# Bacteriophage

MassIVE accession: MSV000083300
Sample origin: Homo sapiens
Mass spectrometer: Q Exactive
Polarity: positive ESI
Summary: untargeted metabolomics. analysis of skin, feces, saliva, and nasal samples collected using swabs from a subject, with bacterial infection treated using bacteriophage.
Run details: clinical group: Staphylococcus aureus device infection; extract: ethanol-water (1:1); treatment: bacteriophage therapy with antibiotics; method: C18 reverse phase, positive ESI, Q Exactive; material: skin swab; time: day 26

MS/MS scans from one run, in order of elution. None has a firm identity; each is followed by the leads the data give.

add_spectrum(spectrum_id="S1", retention_time_s=184, prec_mz=381.1887, charge_state="1+", mz=[381.1863,321.2027,179.0679,307.1525,181.0492,363.1770,105.0336,265.1057,222.0863,95.0487,176.1722,205.0709,175.1109,119.9467], y=[100,48,25,21,14,14,9,8,7,6,6,5,5,5], annotation=["C18H30NaO7+ (precursor)","","C8H12NaO3+","C15H24NaO5+","C9H9O4+","C18H28NaO6+","C7H5O+","","","C6H7O+","","C8H13O6+","C12H15O+",""])
Result: Likely formula C18H30O7 ([M+Na]+, ion C18H30NaO7+). A better scan would help confirm this.

add_spectrum(spectrum_id="S2", retention_time_s=188, prec_mz=494.2383, charge_state="1+", mz=[297.1486,279.1377,89.0598,237.0915,99.0805,223.0757,87.0442,211.0751,133.0863,251.1067,261.1274,213.0909,81.0698,88.0477,352.8840,102.0673,199.0755,124.9096,73.0287,70.9240], y=[100,87,32,20,17,16,15,13,12,10,9,7,6,6,6,6,5,5,5,4], annotation=["C19H21O3+","","C4H9O2+","C16H13O2+","C6H11O+","C15H11O2+","C4H7O2+","C14H11O2+","C6H13O3+","C17H15O2+","C19H17O+","C14H13O2+","C6H9+","","","","C13H11O2+","","C3H5O2+",""])
Result: [M+NH4]+ of C25H32O9; a weak lead is OCC1OC(OC2CCc3ccc(O)c(c3)-c3cc(ccc3O)CCC(O)C2)C(O)C(O)C1O or something close to it.
Structure candidates for C25H32O9 [M+NH4]+, most likely first: OCC1OC(OC2CCc3ccc(O)c(c3)-c3cc(ccc3O)CCC(O)C2)C(O)C(O)C1O (0.26) | none of these (0.74)

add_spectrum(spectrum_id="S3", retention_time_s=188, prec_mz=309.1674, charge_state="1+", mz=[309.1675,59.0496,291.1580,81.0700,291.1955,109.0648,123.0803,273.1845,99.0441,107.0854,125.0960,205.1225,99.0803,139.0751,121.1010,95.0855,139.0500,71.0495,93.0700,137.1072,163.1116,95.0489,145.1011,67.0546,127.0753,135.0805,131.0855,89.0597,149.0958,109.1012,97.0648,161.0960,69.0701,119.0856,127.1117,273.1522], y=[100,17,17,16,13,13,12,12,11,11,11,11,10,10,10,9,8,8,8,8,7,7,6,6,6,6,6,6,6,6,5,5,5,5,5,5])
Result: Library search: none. No formula scored well. Neutral losses: H2O to 291.1580. By mass alone: 145.1011 C11H13+, 137.1072 C8H13N2+, 131.0855 C10H11+, 127.1117 C8H15O+, 127.0753 C7H11O2+, 125.0960 C8H13O+, 123.0803 C8H11O+, 121.1010 C9H13+, 119.0856 C9H11+, 109.1012 C8H13+, 109.0648 C7H9O+, 107.0854 C8H11+, 99.0803 C6H11O+, 99.0441 C5H7O2+, 97.0648 C6H9O+, 95.0855 C7H11+, 95.0489 C6H7O+, 93.0700 C7H9+, 89.0597 C4H9O2+, 81.0700 C6H9+, 71.0495 C4H7O+, 69.0701 C5H9+, 67.0546 C5H7+, 59.0496 C3H7O+. Commonly read as 89.0597 (polyethylene glycol unit), though other structures fit.

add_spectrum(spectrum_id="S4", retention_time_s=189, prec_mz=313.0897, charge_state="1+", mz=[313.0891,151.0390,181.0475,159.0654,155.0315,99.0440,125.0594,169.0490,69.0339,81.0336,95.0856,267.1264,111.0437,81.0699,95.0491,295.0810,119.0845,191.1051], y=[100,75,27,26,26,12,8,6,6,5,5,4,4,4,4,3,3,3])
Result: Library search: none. Formula candidates: C12H18NaO8+ (82% of fragment height). Neutral losses: C5H8O4 to 181.0475. By mass alone: 159.0654 C7H11O4+, 125.0594 C7H9O2+, 111.0437 C6H7O2+, 99.0440 C5H7O2+, 95.0856 C7H11+, 95.0491 C6H7O+, 81.0699 C6H9+, 81.0336 C5H5O+, 69.0339 C4H5O+.

add_spectrum(spectrum_id="S5", retention_time_s=191, prec_mz=457.1466, charge_state="1+", mz=[232.0706,457.1466,230.0557,217.0471,113.0961,89.0597,233.0792,123.0439,231.0626], y=[100,60,14,7,6,5,5,4,4], annotation=["C11H13NaO4+•","C22H26NaO9+ (precursor)","C11H11NaO4+•","C10H10NaO4+","C7H13O+","C4H9O2+","C11H14NaO4+","C7H7O2+","C11H12NaO4+"])
Result: Likely formula C22H26O9 ([M+Na]+, ion C22H26NaO9+).
Structure candidates for C22H26O9 [M+Na]+, most likely first: COc1cc(C(=O)C(CO)Oc2c(OC)cc(C=CCO)cc2OC)cc(OC)c1O (in silico) (0.12) | COc1cc(C(O)C(CO)Oc2c(OC)cc(C=CCO)cc2OC)cc2c1OCO2 (in silico) (0.05) | none of these (0.83)

add_spectrum(spectrum_id="S6", retention_time_s=191, prec_mz=277.1046, charge_state="1+", mz=[277.1048,125.0596,109.1011,191.1066,259.1694,147.1163,133.1012,145.1013,107.0855,95.0854,93.0700,81.0700,137.0959,149.1328,135.1169,105.0699,119.0855,131.0859,135.0802,159.1169,189.1270,149.0959,157.1011,121.1009,173.0958,109.0647,111.0804,97.0647,163.1117,151.0752,139.0743,199.1478,69.0703,175.1113,249.0650,259.1309], y=[100,13,9,5,4,4,4,4,3,3,3,3,3,2,2,2,2,2,2,2,2,2,2,2,2,2,2,2,2,2,2,2,2,1,1,1], annotation=["C13H18NaO5+ (precursor)","C7H9O2+","C8H13+","C12H15O2+","","C11H15+","C10H13+","C11H13+","C8H11+","C7H11+","C7H9+","C6H9+","C9H13O+","C11H17+","C10H15+","C8H9+","C9H11+","C10H11+","C9H11O+","C12H15+","","C10H13O+","C12H13+","C9H13+","C12H13O+","C7H9O+","C7H11O+","C6H9O+","C11H15O+","C9H11O2+","","","C5H9+","C12H15O+","",""])
Result: Likely formula C13H18O5 ([M+Na]+, ion C13H18NaO5+).

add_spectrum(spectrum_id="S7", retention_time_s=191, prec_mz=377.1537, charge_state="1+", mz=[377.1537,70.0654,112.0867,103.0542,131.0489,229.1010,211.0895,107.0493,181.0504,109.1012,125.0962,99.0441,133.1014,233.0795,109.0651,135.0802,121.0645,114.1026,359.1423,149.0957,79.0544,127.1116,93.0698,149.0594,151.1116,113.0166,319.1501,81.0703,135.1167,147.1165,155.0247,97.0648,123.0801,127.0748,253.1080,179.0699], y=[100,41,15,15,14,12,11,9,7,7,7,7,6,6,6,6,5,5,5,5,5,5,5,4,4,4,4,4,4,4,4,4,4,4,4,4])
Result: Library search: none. No formula scored well. Neutral losses: H2O to 359.1423. By mass alone: 151.1116 C10H15O+, 149.0957 C10H13O+, 147.1165 C11H15+, 135.1167 C10H15+, 135.0802 C9H11O+, 133.1014 C10H13+, 127.1116 C8H15O+, 125.0962 C8H13O+, 123.0801 C8H11O+, 121.0645 C8H9O+, 114.1026 C5H12N3+, 112.0867 C5H10N3+, 109.1012 C8H13+, 109.0651 C7H9O+, 107.0493 C7H7O+, 103.0542 C8H7+, 99.0441 C5H7O2+, 97.0648 C6H9O+, 93.0698 C7H9+, 81.0703 C6H9+, 79.0544 C6H7+, 70.0654 C4H8N+. Commonly read as 70.0654 (proline immonium), though other structures fit.

add_spectrum(spectrum_id="S8", retention_time_s=193, prec_mz=627.2036, charge_state="1+", mz=[205.0471,627.2054,81.0337,79.0544,83.0495,95.0491,93.0697,95.0855,81.0698,429.1525,131.0858,105.0695], y=[100,18,14,12,11,8,7,6,5,5,5,4], annotation=["C9H10NaO4+","C30H36NaO13+ (precursor)","C5H5O+","C6H7+","C5H7O+","C6H7O+","C7H9+","C7H11+","C6H9+","C21H26NaO8+","C10H11+","C8H9+"])
Result: Tentative composition C30H36NaO13+.

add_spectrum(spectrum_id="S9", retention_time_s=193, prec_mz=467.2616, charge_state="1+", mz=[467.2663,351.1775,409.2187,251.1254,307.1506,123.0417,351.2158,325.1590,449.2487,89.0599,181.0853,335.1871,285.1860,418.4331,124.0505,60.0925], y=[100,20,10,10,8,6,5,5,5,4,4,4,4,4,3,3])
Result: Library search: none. Formula candidates: C21H35N6O6+ (73% of fragment height). By mass alone: 124.0505 C5H6N3O+, 89.0599 C4H9O2+. Commonly read as 89.0599 (polyethylene glycol unit), though other structures fit.

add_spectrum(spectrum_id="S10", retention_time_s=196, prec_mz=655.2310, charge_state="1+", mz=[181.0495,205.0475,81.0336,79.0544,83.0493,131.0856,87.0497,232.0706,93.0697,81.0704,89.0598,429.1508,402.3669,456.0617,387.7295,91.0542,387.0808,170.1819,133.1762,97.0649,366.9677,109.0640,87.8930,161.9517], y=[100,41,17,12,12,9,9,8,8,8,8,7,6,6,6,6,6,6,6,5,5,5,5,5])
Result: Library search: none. No formula scored well. By mass alone: 131.0856 C10H11+, 97.0649 C6H9O+, 93.0697 C7H9+, 91.0542 C7H7+, 89.0598 C4H9O2+, 83.0493 C5H7O+, 81.0704 C6H9+, 81.0336 C5H5O+, 79.0544 C6H7+.

add_spectrum(spectrum_id="S11", retention_time_s=196, prec_mz=371.1102, charge_state="1+", mz=[371.1102,181.0495,89.0596,161.0600,163.1124,133.0859,137.0612,107.0855,71.0496,95.0486,255.0164,75.8815,97.0651,58.0749], y=[100,71,16,6,6,5,5,5,4,4,4,4,4,3], annotation=["C18H20NaO7+ (precursor)","C9H9O4+","C4H9O2+","C10H9O2+","C11H15O+","C6H13O3+","","C8H11+","C4H7O+","C6H7O+","","","C6H9O+",""])
Result: Likely formula C18H20O7 ([M+Na]+, ion C18H20NaO7+). A better scan would help confirm this.

add_spectrum(spectrum_id="S12", retention_time_s=199, prec_mz=343.1693, charge_state="1+", mz=[297.1630,343.1689,181.0495,59.0496,279.1517,85.0397,223.0904,241.1011,140.0464,325.0933,237.1062,95.0853,85.0283,69.0339,99.0445,155.0700], y=[100,82,71,28,24,8,6,6,5,5,5,4,4,4,4,4], annotation=["C15H25N2O2S+","C16H27N2O4S+ (precursor)","C9H9O4+","C3H7O+","C15H23N2OS+","C3H5N2O+","C11H15N2OS+","C11H17N2O2S+","","","C12H17N2OS+","C7H11+","C4H5O2+","C4H5O+","C5H7O2+","C8H11O3+"])
Result: Tentative composition C16H27N2O4S+.

add_spectrum(spectrum_id="S13", retention_time_s=200, prec_mz=209.1149, charge_state="1+", mz=[209.1160,149.0597,177.0546,121.0648,125.0596,55.0184,123.0803,93.0698,151.1116,107.0855,121.1012,95.0855,106.0413,135.0802,149.0961,181.0860,99.0438,191.0698,93.0337,71.0494,133.1007,95.0491,191.1061,131.0857,153.0909,81.0699,145.1011,191.1429,163.1115,91.0543,173.1322,119.0854,149.1324,109.0647,97.0648,111.0804], y=[100,99,71,68,47,44,41,40,38,36,34,33,31,26,26,26,25,24,24,23,23,22,22,22,22,22,21,20,20,19,18,18,18,17,17,16], annotation=["C10H18NaO3+ (precursor)","","","C8H9O+","C7H9O2+","C3H3O+","C8H11O+","C7H9+","C10H15O+","C8H11+","C9H13+","C7H11+","","C9H11O+","C10H13O+","","C5H7O2+","","C6H5O+","C4H7O+","C10H13+","C6H7O+","","C10H11+","C9H13O2+","C6H9+","","","","C7H7+","","C9H11+","","C7H9O+","C6H9O+","C7H11O+"])
Result: Tentative composition C10H18NaO3+. The call may need more than this one scan.

add_spectrum(spectrum_id="S14", retention_time_s=200, prec_mz=383.2042, charge_state="1+", mz=[123.0416,383.2050,167.0680,80.0234,59.0496,195.0999,365.1960,101.0596,207.0543,83.0492,99.0442], y=[100,70,19,13,7,6,6,5,4,4,4], annotation=["C5H8NaO2+","C18H32NaO7+ (precursor)","C7H12NaO3+","","C3H7O+","C9H16NaO3+","","C5H9O2+","","C5H7O+","C5H7O2+"])
Result: Tentative composition C18H32NaO7+.

add_spectrum(spectrum_id="S15", retention_time_s=201, prec_mz=346.2590, charge_state="1+", mz=[60.0448,346.2590,160.1333,173.1173,211.1331,142.1227,196.1330,232.1545,139.1117,99.0804], y=[100,17,11,10,8,7,6,5,4,4], annotation=["","C18H36NO5+ (precursor)","C8H18NO2+","C9H17O3+","","","","C11H22NO4+","C9H15O+","C6H11O+"])
Result: Tentative composition C18H36NO5+. A better scan would help confirm this.

add_spectrum(spectrum_id="S16", retention_time_s=202, prec_mz=617.2565, charge_state="1+", mz=[617.2569,81.0338,335.0935,91.9042,79.0543,95.0492,105.0694,83.0494,93.0695,131.0854,420.6609,81.0704,414.8212,609.2866,107.0489,354.3669,380.3077,67.0548,144.8821,400.6926], y=[100,15,10,9,9,8,8,7,7,7,6,6,6,6,6,5,5,5,5,5], annotation=["C30H42NaO12+ (precursor)","C5H5O+","","","C6H7+","C6H7O+","C8H9+","C5H7O+","C7H9+","C10H11+","","C6H9+","","","C7H7O+","","","C5H7+","",""])
Result: Tentative composition C30H42NaO12+.
